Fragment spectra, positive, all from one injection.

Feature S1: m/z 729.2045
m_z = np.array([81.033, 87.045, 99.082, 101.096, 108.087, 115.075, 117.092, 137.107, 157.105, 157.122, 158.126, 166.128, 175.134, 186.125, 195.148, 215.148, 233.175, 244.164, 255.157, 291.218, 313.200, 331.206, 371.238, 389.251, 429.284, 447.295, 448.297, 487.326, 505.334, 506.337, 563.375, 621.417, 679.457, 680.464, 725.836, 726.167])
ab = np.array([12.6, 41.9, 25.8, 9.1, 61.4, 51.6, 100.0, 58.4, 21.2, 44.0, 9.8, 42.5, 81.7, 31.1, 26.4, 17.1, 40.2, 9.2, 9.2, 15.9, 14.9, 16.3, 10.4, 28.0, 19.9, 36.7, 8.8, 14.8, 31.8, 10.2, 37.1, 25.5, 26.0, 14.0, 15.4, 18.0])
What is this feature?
Low-mass fragments fit 99.082 C6H11O+, 87.045 C4H7O2+. Formula: undetermined. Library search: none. RT 10.1 min.

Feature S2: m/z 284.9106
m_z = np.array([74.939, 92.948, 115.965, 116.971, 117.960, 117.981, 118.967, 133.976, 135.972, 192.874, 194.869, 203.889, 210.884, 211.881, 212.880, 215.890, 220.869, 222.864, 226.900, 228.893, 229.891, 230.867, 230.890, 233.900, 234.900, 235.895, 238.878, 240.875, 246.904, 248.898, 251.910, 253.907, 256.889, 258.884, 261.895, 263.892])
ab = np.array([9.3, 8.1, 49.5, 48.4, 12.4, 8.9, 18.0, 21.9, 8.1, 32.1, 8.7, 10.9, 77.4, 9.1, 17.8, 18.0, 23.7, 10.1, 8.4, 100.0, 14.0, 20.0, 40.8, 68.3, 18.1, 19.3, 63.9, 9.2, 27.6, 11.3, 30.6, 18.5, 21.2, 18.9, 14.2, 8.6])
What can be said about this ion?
Likely inorganic or metal-containing ion. RT 10.3 min.

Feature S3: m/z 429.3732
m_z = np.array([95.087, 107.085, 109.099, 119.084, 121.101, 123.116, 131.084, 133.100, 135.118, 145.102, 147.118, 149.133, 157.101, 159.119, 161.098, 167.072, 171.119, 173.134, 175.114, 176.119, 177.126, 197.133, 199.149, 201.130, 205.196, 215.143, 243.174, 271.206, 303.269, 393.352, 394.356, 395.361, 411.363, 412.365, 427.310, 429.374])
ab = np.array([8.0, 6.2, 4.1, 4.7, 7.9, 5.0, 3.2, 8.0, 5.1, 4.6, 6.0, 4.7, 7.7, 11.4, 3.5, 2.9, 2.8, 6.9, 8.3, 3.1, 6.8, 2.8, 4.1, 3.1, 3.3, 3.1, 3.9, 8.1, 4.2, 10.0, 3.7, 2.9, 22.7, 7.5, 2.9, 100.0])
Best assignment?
Likely formula C29H48O2 ([M+H]+, ion C29H49O2+). RT 9.4 min.
Ranked candidates for C29H48O2 [M+H]+: CCC(CCC(C)C1CCC2C3C(=O)C=C4CC(O)CCC4(C)C3CCC12C)C(C)C (0.23); 6alpha-hydroxystigmast-4-en-3-one, CCC(CCC(C)C1CCC2C3CC(O)C4=CC(=O)CCC4(C)C3CCC12C)C(C)C (0.10); CCC(CCC(C)C1CCC2C3C(C=O)=C4CC(O)CCC4(C)C3CCC12C)C(C)C (0.05); none of these (0.62)
Peak assignments: 429.374 C29H49O2+ precursor; 411.363 C29H47O+ (H2O lost); 393.352 C29H45+ (2 H2O lost); 303.269 C21H35O+ (C8H14O lost); 271.206 C19H27O+ (C10H22O lost); 243.174 C17H23O+ (C12H26O lost); 215.143 C15H19O+; 205.196 C15H25+; 199.149 C15H19+; 197.133 C15H17+; 175.114 C12H15O+; 173.134 C13H17+; 171.119 C13H15+; 161.098 C11H13O+; 157.101 C12H13+; 149.133 C11H17+; 147.118 C11H15+; 145.102 C11H13+; 135.118 C10H15+; 133.100 C10H13+; 121.101 C9H13+; 107.085 C8H11+

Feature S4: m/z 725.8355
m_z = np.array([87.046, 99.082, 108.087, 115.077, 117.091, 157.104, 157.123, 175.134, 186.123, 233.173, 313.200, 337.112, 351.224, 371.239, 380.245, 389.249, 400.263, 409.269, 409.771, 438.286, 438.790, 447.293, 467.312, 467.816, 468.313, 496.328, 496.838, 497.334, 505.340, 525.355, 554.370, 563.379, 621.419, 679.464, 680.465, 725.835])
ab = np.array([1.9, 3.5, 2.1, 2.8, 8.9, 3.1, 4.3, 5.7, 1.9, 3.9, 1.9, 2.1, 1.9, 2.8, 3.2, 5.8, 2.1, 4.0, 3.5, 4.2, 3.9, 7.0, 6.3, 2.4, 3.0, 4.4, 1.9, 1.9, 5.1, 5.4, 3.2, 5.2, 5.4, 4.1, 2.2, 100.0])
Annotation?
Low-mass fragments fit 115.077 C6H11O2+, 99.082 C6H11O+. Formula: undetermined. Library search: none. RT 9.7 min.

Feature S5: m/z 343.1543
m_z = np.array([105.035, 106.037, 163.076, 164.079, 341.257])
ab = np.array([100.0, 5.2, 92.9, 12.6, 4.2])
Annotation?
[M+H]+ of C20H22O5; best candidate, uncertain: Di(propylene glycol) dibenzoate, CC(COCC(C)OC(=O)c1ccccc1)OC(=O)c1ccccc1. RT 8.5 min.
Ranked candidates for C20H22O5 [M+H]+: Di(propylene glycol) dibenzoate, CC(COCC(C)OC(=O)c1ccccc1)OC(=O)c1ccccc1 (0.61); 2-(2-benzoyloxypropoxy)propyl benzoate, CC(COC(=O)c1ccccc1)OCC(C)OC(=O)c1ccccc1 (0.11); 3-(3-benzoyloxypropoxy)propyl benzoate, O=C(OCCCOCCCOC(=O)c1ccccc1)c1ccccc1 (0.10); 2-(1-benzoyloxypropan-2-yloxy)propyl benzoate, CC(COC(=O)c1ccccc1)OC(C)COC(=O)c1ccccc1 (0.09); none of these (0.09)
Peak assignments: 163.076 C10H11O2+ (C10H12O3 lost); 105.035 C7H5O+

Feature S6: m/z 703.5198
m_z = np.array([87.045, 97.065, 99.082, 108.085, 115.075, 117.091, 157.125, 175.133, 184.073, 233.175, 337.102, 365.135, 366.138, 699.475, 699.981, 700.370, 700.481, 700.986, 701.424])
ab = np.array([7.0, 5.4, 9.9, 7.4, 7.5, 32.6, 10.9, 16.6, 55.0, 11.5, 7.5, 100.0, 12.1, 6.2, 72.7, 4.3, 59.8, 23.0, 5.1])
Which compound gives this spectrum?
Low-mass fragments fit 99.082 C6H11O+, 87.045 C4H7O2+. Formula: undetermined. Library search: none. RT 9.0 min.

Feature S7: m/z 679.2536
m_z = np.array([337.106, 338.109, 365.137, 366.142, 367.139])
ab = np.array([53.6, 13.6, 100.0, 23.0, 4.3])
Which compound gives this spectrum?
Candidate ion formulas, none certain: C40H39O10+ (score 0.20, explains 100%). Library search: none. RT 8.2 min.

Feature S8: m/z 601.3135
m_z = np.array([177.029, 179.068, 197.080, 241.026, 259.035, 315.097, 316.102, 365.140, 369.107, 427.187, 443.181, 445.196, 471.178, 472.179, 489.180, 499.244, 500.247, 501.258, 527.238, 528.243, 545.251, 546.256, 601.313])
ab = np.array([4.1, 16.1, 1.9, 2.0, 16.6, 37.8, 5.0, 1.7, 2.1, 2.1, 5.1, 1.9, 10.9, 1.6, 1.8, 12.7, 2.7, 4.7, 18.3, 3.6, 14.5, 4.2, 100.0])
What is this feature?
Likely formula C28H51O10P ([M+Na]+, ion C28H51NaO10P+). RT 8.2 min.
Peak assignments: 601.313 C28H51NaO10P+ precursor; 545.251 C24H43NaO10P+ (C4H8 lost); 527.238 C24H41NaO9P+ (C4H10O lost); 501.258 C23H43NaO8P+ (C5H8O2 lost); 471.178 C20H33NaO9P+ (C8H18O lost); 445.196 C19H35NaO8P+ (C9H16O2 lost); 443.181 C19H33NaO8P+ (C9H18O2 lost); 427.187 C19H33NaO7P+ (C9H18O3 lost); 369.107 C15H23NaO7P+; 365.140 C15H26O8P+; 259.035 C8H13NaO6P+; 197.080 C8H14NaO4+; 179.068 C8H12NaO3+; 177.029 C4H11NaO4P+

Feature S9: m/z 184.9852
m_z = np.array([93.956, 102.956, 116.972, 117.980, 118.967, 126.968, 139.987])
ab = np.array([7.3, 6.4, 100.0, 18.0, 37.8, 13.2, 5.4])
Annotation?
Likely inorganic or metal-containing ion. RT 10.4 min.

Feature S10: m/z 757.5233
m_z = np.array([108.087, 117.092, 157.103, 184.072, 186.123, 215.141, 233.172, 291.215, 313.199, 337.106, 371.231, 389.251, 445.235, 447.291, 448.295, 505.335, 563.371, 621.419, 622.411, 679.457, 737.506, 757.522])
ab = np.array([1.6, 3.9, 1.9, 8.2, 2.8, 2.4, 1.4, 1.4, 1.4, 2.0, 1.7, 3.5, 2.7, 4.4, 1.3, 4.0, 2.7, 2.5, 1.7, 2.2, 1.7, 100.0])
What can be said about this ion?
Ion formula probably C42H75N2NaO6P+. Another ion of the same compound would help confirm this. RT 9.4 min.
Peak assignments: 757.522 C42H75N2NaO6P+ precursor; 389.251 C27H33O2+; 157.103 C12H13+; 117.092 C6H13O2+

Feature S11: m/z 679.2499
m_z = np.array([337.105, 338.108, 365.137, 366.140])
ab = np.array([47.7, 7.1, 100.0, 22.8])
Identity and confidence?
Candidate ion formulas, none certain: C29H43O18+ (score 0.13, explains 100%). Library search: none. RT 10.4 min.

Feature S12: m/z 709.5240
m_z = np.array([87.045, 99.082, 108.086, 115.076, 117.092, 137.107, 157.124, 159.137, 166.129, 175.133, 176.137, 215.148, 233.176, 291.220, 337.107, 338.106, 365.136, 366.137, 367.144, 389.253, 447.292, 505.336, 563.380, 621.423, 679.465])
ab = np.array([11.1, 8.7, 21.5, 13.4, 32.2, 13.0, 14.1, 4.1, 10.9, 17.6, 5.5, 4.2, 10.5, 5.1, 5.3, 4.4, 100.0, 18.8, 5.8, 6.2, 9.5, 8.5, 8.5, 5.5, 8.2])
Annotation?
Low-mass fragments fit 99.082 C6H11O+, 87.045 C4H7O2+. Formula: undetermined. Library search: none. RT 9.4 min.

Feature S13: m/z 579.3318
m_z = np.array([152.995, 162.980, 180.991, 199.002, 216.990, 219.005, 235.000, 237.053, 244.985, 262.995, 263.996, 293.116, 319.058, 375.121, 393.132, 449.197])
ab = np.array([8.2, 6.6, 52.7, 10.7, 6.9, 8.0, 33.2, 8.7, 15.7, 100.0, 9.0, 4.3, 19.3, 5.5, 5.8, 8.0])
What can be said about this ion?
Ion formula probably C28H52O10P+. RT 8.3 min.
Peak assignments: 449.197 C20H34O9P+ (C8H18O lost); 393.132 C16H26O9P+ (C12H26O lost); 262.995 C8H8O8P+; 244.985 C8H6O7P+; 237.053 C8H14O6P+; 235.000 C7H8O7P+; 219.005 C7H8O6P+; 216.990 C7H6O6P+; 180.991 C4H6O6P+; 162.980 C4H4O5P+; 152.995 C3H6O5P+

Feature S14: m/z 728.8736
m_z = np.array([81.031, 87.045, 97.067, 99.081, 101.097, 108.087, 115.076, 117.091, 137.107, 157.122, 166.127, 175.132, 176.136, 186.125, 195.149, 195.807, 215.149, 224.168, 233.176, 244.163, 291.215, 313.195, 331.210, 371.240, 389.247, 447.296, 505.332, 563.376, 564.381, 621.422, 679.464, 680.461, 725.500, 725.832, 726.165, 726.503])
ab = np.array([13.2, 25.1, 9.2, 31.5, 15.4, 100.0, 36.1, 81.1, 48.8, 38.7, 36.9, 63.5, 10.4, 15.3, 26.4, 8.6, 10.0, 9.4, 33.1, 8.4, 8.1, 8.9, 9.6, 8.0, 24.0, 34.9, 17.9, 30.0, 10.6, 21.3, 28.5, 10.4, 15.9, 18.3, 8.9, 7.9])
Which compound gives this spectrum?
Low-mass fragments fit 101.097 C6H13O+, 87.045 C4H7O2+. Formula: undetermined. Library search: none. RT 10.1 min.

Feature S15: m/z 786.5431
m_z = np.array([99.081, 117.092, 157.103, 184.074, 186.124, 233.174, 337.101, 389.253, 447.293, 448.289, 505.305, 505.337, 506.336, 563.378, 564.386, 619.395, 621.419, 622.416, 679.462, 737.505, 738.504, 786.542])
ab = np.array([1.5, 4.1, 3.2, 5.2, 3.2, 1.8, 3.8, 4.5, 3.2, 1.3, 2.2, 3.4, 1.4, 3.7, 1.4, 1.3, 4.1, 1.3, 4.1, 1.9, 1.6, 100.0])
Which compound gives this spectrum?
Ion formula probably C44H78NNaO7P+. Another ion of the same compound would help confirm this. RT 9.6 min.
Peak assignments: 786.542 C44H78NNaO7P+ precursor; 505.305 C27H47NaO5P+; 233.174 C12H25O4+; 157.103 C12H13+; 117.092 C6H13O2+; 99.081 C6H11O+

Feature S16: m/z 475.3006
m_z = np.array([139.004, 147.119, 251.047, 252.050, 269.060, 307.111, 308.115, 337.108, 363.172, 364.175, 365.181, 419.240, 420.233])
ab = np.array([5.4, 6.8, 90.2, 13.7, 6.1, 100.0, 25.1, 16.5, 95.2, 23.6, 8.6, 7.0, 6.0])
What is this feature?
Likely formula C28H43O4P ([M+H]+, ion C28H44O4P+). RT 8.1 min.
Ranked candidates for C28H43O4P [M+H]+: bis(2,4-ditert-butylphenyl) hydrogen phosphate, CC(C)(C)c1ccc(OP(=O)(O)Oc2ccc(C(C)(C)C)cc2C(C)(C)C)c(C(C)(C)C)c1 (0.30); bis(2,6-ditert-butylphenyl) hydrogen phosphate, CC(C)(C)c1cccc(C(C)(C)C)c1OP(=O)(O)Oc1c(C(C)(C)C)cccc1C(C)(C)C (0.07); CC(C)(C)CC(C)(C)c1ccc(OP(=O)(O)Oc2ccc(C(C)(C)CC(C)(C)C)cc2)cc1 (0.04); bis(3,5-ditert-butylphenyl) hydrogen phosphate, CC(C)(C)c1cc(OP(=O)(O)Oc2cc(C(C)(C)C)cc(C(C)(C)C)c2)cc(C(C)(C)C)c1 (0.03); none of these (0.56)
Peak assignments: 363.172 C20H28O4P+ (C8H16 lost); 307.111 C16H20O4P+ (C12H24 lost); 251.047 C12H12O4P+; 147.119 C11H15+

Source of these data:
Organism or sample type: Homo sapiens
Mass spectrometer: maXis
Preparation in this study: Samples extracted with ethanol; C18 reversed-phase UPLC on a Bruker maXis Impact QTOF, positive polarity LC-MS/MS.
Method: C18 RP-UPLC maXis Impact positive mode
Material: feces
Clinical group: healthy late preterm infant
